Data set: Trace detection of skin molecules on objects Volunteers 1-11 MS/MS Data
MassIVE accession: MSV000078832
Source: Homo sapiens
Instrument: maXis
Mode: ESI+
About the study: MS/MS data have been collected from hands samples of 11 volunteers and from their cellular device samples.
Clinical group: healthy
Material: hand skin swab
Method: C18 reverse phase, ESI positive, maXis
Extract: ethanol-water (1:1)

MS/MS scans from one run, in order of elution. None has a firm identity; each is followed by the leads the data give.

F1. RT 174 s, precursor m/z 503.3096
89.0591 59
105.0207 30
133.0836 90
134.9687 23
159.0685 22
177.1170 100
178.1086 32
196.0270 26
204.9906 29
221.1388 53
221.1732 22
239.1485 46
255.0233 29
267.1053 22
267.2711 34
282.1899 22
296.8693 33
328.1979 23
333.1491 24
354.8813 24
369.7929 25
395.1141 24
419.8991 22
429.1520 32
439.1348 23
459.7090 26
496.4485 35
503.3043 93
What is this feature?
Ion formula C22H47O12+; adduct and structure open. A better scan would help confirm this. Much of the strong signal is not assigned to this ion.

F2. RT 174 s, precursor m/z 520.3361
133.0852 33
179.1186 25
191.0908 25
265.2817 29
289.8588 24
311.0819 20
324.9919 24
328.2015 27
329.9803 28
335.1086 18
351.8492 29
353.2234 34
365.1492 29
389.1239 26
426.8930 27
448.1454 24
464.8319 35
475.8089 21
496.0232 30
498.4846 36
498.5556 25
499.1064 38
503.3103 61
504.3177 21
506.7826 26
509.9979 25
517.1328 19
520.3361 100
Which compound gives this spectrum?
Tentative composition C22H50NO12+. A better scan would help confirm this. Much of the strong signal is not assigned to this ion.

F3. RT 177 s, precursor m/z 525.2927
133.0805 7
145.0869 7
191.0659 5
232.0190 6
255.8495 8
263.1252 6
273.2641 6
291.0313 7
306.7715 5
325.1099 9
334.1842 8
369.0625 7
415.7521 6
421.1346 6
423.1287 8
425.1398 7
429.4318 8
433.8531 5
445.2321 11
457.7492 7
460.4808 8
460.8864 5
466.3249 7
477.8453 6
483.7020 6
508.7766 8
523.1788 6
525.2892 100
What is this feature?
Ion formula C22H46NaO12+; adduct and structure open. This ion alone may not settle the call.

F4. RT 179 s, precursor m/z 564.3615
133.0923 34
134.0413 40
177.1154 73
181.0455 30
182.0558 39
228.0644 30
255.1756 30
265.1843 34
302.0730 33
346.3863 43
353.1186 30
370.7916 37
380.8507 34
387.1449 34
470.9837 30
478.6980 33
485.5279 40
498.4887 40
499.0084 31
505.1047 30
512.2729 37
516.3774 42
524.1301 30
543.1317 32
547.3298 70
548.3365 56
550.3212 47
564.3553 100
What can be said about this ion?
Tentative composition C24H54NO13+. A better scan would help confirm this.

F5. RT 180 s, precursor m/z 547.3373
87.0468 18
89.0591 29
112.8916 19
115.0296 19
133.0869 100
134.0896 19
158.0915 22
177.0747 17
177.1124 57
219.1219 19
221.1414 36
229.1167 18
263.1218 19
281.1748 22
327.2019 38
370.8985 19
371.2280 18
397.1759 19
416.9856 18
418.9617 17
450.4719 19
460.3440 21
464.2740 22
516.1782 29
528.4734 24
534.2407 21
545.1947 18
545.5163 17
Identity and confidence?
Not annotated.

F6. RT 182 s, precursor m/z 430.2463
87.0449 6 C4H7O2+ (*CCC(=O)OC)
103.0548 6 C8H7+
114.8846 6
115.0424 8
123.1157 10 C9H15+
150.9031 7
159.0681 5
174.0782 5
176.0938 6
216.1231 92 C10H18NO4+
218.1308 7
218.9688 7
232.9285 6
262.8476 6
279.9953 6
298.1895 5
322.2185 6
324.0741 5
335.8876 6
343.2688 8
370.8754 6
387.2345 5
393.0288 5
403.1874 6
404.8745 5
427.8461 9
428.2370 7
430.2454 100 C21H36NO8+ (precursor)
Which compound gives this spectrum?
Likely COC(=O)CCC(=O)OCCN1C(C)(C)CC(OC(=O)CCC(=O)OC)CC1(C)C (C21H35NO8, [M+H]+). A better scan would help confirm this. Confidence 0.72.
Structure candidates for C21H35NO8 [M+H]+, most likely first: 72% COC(=O)CCC(=O)OCCN1C(C)(C)CC(OC(=O)CCC(=O)OC)CC1(C)C; 28% something else

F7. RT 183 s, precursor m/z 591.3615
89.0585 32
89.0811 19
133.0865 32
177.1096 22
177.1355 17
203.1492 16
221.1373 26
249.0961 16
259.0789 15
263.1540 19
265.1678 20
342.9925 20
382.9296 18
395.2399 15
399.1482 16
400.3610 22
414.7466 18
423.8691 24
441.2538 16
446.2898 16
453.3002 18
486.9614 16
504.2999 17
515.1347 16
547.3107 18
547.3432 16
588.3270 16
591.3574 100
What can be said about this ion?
Tentative composition C26H55O14+. A better scan would help confirm this. Much of the strong signal is not assigned to this ion.

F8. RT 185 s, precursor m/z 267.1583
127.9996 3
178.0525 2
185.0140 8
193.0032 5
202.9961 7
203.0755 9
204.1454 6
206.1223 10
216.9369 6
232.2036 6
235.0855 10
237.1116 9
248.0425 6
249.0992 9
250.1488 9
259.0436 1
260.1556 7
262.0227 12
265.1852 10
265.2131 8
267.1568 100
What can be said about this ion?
Tentative composition C13H24NaO4+. A better scan would help confirm this.

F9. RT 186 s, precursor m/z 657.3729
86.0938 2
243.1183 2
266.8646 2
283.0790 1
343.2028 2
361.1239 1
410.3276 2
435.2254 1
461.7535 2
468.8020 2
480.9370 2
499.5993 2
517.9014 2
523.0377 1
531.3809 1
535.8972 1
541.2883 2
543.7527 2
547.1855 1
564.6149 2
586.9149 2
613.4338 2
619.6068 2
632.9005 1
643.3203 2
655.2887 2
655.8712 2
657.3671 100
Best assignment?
Tentative composition C28H58NaO15+. This ion alone may not settle the call.

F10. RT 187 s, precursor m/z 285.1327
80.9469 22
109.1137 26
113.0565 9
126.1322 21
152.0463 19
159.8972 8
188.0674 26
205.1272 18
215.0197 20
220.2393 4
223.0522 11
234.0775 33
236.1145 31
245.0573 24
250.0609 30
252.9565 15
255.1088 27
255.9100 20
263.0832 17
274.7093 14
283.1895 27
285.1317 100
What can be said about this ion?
Tentative composition C12H22NaO6+. This ion alone may not settle the call. Much of the strong signal is not assigned to this ion.

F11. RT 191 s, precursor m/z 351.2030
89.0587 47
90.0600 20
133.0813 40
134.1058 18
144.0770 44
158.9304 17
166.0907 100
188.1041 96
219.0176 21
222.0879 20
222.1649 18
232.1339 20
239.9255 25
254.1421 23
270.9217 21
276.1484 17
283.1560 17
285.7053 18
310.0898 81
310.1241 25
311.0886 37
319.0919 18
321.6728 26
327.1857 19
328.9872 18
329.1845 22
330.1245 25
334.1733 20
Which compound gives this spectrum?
Precursor loses NH3 to 334.1733.

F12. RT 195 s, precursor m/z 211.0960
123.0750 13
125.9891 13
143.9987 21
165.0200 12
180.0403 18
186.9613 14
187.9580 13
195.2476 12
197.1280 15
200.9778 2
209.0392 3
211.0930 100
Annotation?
Ion formula C9H16NaO4+; adduct and structure open. This ion alone may not settle the call.

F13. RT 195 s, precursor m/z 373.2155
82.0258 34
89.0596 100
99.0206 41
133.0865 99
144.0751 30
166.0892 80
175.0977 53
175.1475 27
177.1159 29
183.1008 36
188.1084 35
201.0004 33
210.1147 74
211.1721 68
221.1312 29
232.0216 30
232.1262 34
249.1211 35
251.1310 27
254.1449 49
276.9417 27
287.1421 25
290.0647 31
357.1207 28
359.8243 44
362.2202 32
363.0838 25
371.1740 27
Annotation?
No confident match or formula.

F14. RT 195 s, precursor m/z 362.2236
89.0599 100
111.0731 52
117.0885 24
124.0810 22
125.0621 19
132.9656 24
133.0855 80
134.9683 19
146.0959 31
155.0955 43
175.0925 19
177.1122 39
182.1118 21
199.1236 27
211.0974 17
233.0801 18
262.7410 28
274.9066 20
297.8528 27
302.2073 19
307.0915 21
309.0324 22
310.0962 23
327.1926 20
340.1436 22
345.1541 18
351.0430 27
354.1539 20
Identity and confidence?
Unknown.

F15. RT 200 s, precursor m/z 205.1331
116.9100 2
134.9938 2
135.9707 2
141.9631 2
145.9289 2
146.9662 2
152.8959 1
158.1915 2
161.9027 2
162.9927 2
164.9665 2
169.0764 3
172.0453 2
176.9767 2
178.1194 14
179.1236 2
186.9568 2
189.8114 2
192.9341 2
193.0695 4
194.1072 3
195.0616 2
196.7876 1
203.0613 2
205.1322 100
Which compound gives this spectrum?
Tentative composition C10H18N2NaO+. A better scan would help confirm this.

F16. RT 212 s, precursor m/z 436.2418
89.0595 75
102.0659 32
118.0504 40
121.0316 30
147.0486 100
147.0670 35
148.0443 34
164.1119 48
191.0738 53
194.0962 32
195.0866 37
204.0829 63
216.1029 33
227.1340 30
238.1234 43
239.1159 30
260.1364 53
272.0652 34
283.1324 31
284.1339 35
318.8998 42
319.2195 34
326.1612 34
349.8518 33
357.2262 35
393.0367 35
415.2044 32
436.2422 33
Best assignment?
Unassigned.

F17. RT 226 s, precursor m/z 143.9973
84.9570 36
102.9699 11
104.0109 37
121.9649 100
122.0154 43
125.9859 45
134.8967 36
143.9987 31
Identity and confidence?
Likely inorganic or metal-containing ion. Confidence 0.80.

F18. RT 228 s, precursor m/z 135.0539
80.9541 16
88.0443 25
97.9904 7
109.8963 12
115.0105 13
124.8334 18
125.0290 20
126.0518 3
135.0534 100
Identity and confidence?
Tentative composition C5H8N2NaO+. This ion alone may not settle the call.

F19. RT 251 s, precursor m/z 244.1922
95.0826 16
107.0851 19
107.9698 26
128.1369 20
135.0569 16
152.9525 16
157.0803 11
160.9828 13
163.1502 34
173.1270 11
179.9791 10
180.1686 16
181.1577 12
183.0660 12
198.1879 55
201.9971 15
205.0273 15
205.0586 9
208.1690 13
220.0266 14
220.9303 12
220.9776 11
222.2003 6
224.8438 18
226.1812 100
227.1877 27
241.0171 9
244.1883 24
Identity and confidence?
Likely formula C13H25NO3 ([M+H]+, ion C13H26NO3+).
